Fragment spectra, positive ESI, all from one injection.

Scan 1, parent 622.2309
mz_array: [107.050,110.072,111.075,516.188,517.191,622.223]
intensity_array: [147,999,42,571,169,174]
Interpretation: Small ions: 110.072 C5H8N3+, 107.050 C7H7O+. Commonly read as 110.072 (histidine immonium), though other structures fit. RT = 272 s

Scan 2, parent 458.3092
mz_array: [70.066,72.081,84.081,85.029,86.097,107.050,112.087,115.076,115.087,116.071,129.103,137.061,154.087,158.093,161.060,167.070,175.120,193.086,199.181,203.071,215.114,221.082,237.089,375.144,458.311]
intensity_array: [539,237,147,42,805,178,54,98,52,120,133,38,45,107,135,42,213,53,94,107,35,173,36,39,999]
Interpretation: Small ions: 129.103 C6H13N2O+, 116.071 C5H10NO2+, 115.076 C6H11O2+, 107.050 C7H7O+, 86.097 C5H12N+, 84.081 C5H10N+, 72.081 C4H10N+, 70.066 C4H8N+. Commonly read as 86.097 (leucine or isoleucine immonium), 84.081 (lysine or pipecolate immonium), 70.066 (proline immonium), though other structures fit. RT = 278 s

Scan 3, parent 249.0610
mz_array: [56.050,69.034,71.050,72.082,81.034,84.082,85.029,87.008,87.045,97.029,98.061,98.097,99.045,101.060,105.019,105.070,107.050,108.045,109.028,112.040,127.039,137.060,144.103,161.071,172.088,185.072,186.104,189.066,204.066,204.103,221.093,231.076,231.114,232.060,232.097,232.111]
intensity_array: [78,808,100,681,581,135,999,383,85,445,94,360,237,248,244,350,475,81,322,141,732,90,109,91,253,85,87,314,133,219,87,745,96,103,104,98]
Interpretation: Mass differences fit C6H10O5 to 87.008. Small ions: 127.039 C6H7O3+, 105.019 C3H5O4+, 101.060 C5H9O2+, 99.045 C5H7O2+, 87.008 C3H3O3+, 85.029 C4H5O2+, 81.034 C5H5O+, 69.034 C4H5O+. RT = 279 s

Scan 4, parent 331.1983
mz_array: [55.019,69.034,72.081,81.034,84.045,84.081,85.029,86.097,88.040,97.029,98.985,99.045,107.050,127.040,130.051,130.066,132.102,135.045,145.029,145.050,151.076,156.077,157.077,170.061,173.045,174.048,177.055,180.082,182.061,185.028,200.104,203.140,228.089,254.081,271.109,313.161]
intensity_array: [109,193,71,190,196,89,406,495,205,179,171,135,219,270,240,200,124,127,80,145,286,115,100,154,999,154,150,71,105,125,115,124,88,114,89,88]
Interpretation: Small ions: 130.066 C9H8N+, 130.051 C5H8NO3+, 127.040 C6H7O3+, 107.050 C7H7O+, 88.040 C3H6NO2+, 86.097 C5H12N+, 85.029 C4H5O2+, 84.045 C4H6NO+. Commonly read as 130.066 (indole methylene), 84.045 (glutamate or glutamine fragment), though other structures fit. RT = 283 s

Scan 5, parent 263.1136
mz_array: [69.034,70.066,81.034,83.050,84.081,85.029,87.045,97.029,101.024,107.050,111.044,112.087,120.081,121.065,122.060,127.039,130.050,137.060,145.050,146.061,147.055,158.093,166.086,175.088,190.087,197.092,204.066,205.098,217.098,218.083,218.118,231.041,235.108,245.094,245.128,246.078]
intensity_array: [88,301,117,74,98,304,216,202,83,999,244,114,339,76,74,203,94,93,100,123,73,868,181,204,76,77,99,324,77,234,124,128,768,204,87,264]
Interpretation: Small ions: 158.093 C6H12N3O2+, 127.039 C6H7O3+, 120.081 C8H10N+, 111.044 C6H7O2+, 97.029 C5H5O2+, 87.045 C4H7O2+, 85.029 C4H5O2+, 70.066 C4H8N+. Commonly read as 120.081 (phenylalanine immonium), 70.066 (proline immonium), though other structures fit. RT = 291 s

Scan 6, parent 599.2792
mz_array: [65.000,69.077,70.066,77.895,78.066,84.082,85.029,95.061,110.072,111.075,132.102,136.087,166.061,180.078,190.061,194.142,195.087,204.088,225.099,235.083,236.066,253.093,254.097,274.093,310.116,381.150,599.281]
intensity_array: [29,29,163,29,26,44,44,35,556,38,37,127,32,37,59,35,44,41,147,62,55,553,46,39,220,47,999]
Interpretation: Small ions: 110.072 C5H8N3+, 95.061 C5H7N2+, 84.082 C5H10N+, 70.066 C4H8N+. Commonly read as 110.072 (histidine immonium), 70.066 (proline immonium), though other structures fit. RT = 291 s

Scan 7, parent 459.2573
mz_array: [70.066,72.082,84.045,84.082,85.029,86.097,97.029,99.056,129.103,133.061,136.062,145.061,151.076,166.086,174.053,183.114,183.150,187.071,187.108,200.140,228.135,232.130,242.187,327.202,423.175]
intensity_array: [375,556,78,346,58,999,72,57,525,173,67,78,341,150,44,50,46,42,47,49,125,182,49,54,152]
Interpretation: Best ion formula, uncertain: C19H35N6O7+. This spectrum alone may not be enough to confirm it. Confidence 0.51. RT = 298 s

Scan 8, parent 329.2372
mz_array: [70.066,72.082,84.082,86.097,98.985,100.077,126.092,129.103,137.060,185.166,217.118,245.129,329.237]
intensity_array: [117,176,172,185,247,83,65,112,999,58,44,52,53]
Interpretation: Small ions: 129.103 C6H13N2O+, 126.092 C7H12NO+, 100.077 C5H10NO+, 86.097 C5H12N+, 84.082 C5H10N+, 72.082 C4H10N+, 70.066 C4H8N+. Commonly read as 86.097 (leucine or isoleucine immonium), 84.082 (lysine or pipecolate immonium), though other structures fit. RT = 302 s

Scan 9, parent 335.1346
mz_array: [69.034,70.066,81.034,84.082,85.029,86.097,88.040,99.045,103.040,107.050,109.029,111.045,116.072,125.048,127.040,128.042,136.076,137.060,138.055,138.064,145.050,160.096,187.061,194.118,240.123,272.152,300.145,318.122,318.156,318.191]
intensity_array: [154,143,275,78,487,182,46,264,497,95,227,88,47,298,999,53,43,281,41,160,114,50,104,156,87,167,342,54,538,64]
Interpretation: Small ions: 127.040 C6H7O3+, 109.029 C6H5O2+, 103.040 C4H7O3+, 99.045 C5H7O2+, 86.097 C5H12N+, 85.029 C4H5O2+, 81.034 C5H5O+, 70.066 C4H8N+. Commonly read as 86.097 (leucine or isoleucine immonium), though other structures fit. RT = 302 s

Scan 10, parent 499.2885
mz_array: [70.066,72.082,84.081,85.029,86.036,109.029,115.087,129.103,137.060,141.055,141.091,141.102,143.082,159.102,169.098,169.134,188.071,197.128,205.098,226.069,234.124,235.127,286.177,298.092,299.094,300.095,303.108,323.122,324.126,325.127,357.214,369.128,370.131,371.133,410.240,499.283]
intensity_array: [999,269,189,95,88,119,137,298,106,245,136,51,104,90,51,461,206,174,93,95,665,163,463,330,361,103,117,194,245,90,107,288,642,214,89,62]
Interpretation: Small ions: 143.082 C6H11N2O2+, 141.055 C7H9O3+, 129.103 C6H13N2O+, 115.087 C5H11N2O+, 109.029 C6H5O2+, 84.081 C5H10N+, 72.082 C4H10N+, 70.066 C4H8N+. Commonly read as 84.081 (lysine or pipecolate immonium), 70.066 (proline immonium), though other structures fit. RT = 307 s

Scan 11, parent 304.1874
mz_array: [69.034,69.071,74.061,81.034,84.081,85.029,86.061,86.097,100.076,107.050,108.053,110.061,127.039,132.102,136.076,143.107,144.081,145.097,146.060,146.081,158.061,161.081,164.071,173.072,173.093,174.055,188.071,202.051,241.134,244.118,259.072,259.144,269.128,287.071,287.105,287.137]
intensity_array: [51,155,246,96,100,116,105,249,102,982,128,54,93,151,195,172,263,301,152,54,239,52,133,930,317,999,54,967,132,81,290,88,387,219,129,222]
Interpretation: Best ion formula, uncertain: C13H26N3O5+. This spectrum alone may not be enough to confirm it. Confidence 0.67. RT = 312 s

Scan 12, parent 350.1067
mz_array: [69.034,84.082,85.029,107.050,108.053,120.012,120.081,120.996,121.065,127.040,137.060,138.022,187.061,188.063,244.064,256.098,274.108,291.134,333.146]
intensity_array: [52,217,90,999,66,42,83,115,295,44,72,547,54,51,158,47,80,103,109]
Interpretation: Small ions: 121.065 C8H9O+, 120.081 C8H10N+, 107.050 C7H7O+, 85.029 C4H5O2+, 84.082 C5H10N+. Commonly read as 84.082 (lysine or pipecolate immonium), though other structures fit. Tentative formulas, best first: C17H20NO5S+ (71% of fragment height). Top candidate: [M+H]+ of C17H19NO5S. RT = 315 s

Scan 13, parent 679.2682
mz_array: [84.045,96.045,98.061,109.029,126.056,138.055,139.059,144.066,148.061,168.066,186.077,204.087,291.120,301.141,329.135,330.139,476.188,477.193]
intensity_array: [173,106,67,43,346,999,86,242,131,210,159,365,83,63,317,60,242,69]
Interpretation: [M+H]+ of C27H42N4O16; a weak lead is (NAG)(anNAM)-Ae, CC(=O)NC1C(OC2C3COC(O3)C(NC(C)=O)C2OC(C)C(=O)NC(C)C(=O)NC(CCC(=O)O)C(=O)O)OC(CO)C(O)C1O or something close to it. Likely class: Carboxylic acids and derivatives. Confidence 0.51. RT = 329 s.
Ranked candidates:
(NAG)(anNAM)-Ae, CC(=O)NC1C(OC2C3COC(O3)C(NC(C)=O)C2OC(C)C(=O)NC(C)C(=O)NC(CCC(=O)O)C(=O)O)OC(CO)C(O)C1O as [M+H]+, p=51%
(NAG)(NAM)-Ae, CC(=O)NC1C(OC2C(CO)OC(O)C(NC(C)=O)C2OC(C)C(=O)NC(C)C(=O)NC(CCC(=O)O)C(=O)O)OC(CO)C(O)C1O as [M+H-H2O]+, p=4%
not listed, p=45%

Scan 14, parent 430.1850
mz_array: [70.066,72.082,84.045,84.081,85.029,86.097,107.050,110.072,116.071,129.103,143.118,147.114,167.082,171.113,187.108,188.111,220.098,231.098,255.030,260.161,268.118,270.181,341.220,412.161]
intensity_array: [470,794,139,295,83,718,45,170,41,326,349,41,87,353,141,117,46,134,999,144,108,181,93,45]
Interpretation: Small ions: 171.113 C8H15N2O2+, 143.118 C7H15N2O+, 129.103 C6H13N2O+, 110.072 C5H8N3+, 86.097 C5H12N+, 84.081 C5H10N+, 72.082 C4H10N+, 70.066 C4H8N+. Commonly read as 110.072 (histidine immonium), 86.097 (leucine or isoleucine immonium), 84.081 (lysine or pipecolate immonium), though other structures fit. RT = 330 s

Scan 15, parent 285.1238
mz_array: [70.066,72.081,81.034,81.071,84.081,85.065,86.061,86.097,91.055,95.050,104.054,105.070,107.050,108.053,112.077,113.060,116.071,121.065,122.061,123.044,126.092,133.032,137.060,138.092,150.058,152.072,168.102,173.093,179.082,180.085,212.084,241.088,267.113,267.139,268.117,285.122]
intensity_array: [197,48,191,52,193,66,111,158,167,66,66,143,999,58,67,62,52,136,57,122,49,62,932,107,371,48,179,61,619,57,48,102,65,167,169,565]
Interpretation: Small ions: 121.065 C8H9O+, 107.050 C7H7O+, 105.070 C8H9+, 91.055 C7H7+, 86.097 C5H12N+, 84.081 C5H10N+, 81.034 C5H5O+, 70.066 C4H8N+. Commonly read as 91.055 (benzyl or tropylium), 86.097 (leucine or isoleucine immonium), 84.081 (lysine or pipecolate immonium), though other structures fit. RT = 330 s

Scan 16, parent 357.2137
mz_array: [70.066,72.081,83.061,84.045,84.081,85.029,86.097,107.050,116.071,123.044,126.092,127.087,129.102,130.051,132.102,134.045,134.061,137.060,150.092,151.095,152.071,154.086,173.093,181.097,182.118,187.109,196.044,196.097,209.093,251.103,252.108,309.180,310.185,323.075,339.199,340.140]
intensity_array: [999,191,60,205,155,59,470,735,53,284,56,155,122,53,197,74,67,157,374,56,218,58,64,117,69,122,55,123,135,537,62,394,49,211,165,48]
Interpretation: Best ion formula, uncertain: C16H29N4O5+. Confidence 0.63. RT = 333 s

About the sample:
Species: Cyrtopodium glutiniferum
Acquired on: Q Exactive Plus
Preparation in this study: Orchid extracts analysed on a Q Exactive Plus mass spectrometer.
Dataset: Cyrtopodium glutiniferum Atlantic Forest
